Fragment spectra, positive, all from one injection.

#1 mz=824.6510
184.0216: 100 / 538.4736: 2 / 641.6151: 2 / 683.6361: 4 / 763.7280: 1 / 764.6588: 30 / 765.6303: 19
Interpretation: Tentative composition C48H91NO7P+. This scan alone may not settle the call. Much of the strong signal is not assigned to this ion. RT = 22.8 min

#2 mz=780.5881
361.2667: 23 / 420.3152: 100 / 421.0310: 2 / 639.6017: 1 / 762.5782: 15 C45H81NO6P+ loss of H2O
Interpretation: A weak lead: PE 40:3, C45H84NO8P, [M+H-H2O]+. This scan alone may not settle the call. Confidence 0.67. RT = 22.9 min

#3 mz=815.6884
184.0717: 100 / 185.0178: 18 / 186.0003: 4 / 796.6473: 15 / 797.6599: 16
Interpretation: Tentative composition C47H94N2O6P+. The selected precursor is its M+2 isotope peak. RT = 23.0 min

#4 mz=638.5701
90.9881: 6 / 98.8594: 7 / 121.9141: 6 / 201.9088: 6 / 265.2516: 9 C18H33O+ / 311.2951: 9 C20H39O2+ / 339.2891: 100 C21H39O3+ / 356.2240: 8 / 481.9121: 6 / 603.5286: 19 / 620.6017: 12
Interpretation: Ion C39H76NO5+, likely [M+NH4]+ of C39H72O5; structure open. Class: Glycerolipids. Confidence 0.96. RT = 23.1 min

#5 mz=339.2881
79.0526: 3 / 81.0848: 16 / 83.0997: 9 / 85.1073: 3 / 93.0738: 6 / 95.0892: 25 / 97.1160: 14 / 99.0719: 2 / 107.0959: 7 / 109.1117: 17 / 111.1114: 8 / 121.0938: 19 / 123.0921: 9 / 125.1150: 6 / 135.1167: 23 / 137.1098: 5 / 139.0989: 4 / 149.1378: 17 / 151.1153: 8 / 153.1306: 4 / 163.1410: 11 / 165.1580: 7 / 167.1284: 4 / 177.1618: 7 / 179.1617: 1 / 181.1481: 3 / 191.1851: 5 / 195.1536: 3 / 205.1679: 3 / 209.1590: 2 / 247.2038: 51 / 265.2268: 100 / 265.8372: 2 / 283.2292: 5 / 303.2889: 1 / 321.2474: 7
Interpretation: The ion is C21H39O3+. This scan alone may not settle the call. Much of the strong signal is not assigned to this ion. RT = 23.1 min

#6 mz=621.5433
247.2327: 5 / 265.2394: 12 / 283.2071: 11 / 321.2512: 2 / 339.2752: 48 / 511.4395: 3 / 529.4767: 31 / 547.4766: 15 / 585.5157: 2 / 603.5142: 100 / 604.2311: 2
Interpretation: Tentative composition C39H73O5+. This ion alone may not settle the call. Much of the strong signal is not assigned to this ion. RT = 23.3 min

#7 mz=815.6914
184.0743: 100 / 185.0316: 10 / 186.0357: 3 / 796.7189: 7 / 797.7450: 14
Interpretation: Tentative composition C47H94N2O6P+. The selected precursor is its M+2 isotope peak. RT = 23.3 min

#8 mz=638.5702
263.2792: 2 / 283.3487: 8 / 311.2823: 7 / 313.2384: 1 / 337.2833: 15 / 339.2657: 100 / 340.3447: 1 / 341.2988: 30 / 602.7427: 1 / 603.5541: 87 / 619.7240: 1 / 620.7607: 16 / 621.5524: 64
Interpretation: The ion is C39H76NO5+. This scan alone may not settle the call. RT = 23.3 min

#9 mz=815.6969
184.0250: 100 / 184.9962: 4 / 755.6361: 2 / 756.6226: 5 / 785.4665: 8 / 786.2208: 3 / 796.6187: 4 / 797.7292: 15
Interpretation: Probably SM 42:1;O2, C47H95N2O6P, as [M+H]+. This scan alone may not settle the call. Confidence 0.74. RT = 23.5 min

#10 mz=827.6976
184.0429: 100 / 518.5345: 1 / 618.6234: 1 / 643.6608: 1 / 766.7050: 11 / 767.6661: 49 C47H92O5P+ loss of CH4N2O / 768.7046: 12 / 797.4830: 3 / 798.4124: 4 / 809.7233: 27
Interpretation: Tentative composition C48H96N2O6P+. Confidence 0.51. RT = 23.5 min

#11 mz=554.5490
270.2793: 34 C17H36NO+ / 271.2827: 5 / 283.2635: 9 C18H35O2+ / 284.2669: 1 / 288.2899: 2 C17H38NO2+ / 298.3107: 11 C19H40NO+ / 299.3141: 2 / 311.2946: 26 C20H39O2+ / 312.2982: 4 / 554.5511: 100 C35H72NO3+ precursor
Interpretation: Tentative composition C35H72NO3+. This scan alone may not settle the call. Confidence 0.80. RT = 23.8 min

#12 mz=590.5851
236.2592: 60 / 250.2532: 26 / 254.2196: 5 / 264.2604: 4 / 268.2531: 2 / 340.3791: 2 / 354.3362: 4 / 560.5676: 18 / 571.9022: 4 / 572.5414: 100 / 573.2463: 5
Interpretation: Tentative composition C39H76NO2+. Much of the strong signal is not assigned to this ion. RT = 23.9 min

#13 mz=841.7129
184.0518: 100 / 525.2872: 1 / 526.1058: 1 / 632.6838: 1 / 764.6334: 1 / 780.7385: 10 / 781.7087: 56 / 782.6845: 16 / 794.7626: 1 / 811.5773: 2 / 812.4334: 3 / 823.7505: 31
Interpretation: Probably SM 44:2;O2, C49H97N2O6P, as [M+H]+. This scan alone may not settle the call. Confidence 0.76. RT = 24.0 min

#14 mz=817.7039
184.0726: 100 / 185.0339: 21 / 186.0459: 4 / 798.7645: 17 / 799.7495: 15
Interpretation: Tentative composition C47H96N2O6P+. The selected precursor is its M+2 isotope peak. Confidence 0.54. RT = 24.0 min

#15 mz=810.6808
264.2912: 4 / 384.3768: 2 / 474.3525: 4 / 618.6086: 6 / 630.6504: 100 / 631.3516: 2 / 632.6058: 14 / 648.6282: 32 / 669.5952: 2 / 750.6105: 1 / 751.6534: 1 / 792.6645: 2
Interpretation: The ion is C48H92NO8+. This scan alone may not settle the call. RT = 24.1 min

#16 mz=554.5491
270.2791: 33 C17H36NO+ / 283.2632: 7 C18H35O2+ / 288.2903: 1 / 298.3103: 7 C19H40NO+ / 311.2943: 35 C20H39O2+ / 372.3470: 1 / 554.5503: 100 C35H72NO3+ precursor
Interpretation: Tentative composition C35H72NO3+. This scan alone may not settle the call. Confidence 0.89. RT = 24.2 min

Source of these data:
Organism: Homo sapiens
Method: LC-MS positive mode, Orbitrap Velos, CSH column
Extract: modified Folch chloroform/methanol
Material: plasma
Data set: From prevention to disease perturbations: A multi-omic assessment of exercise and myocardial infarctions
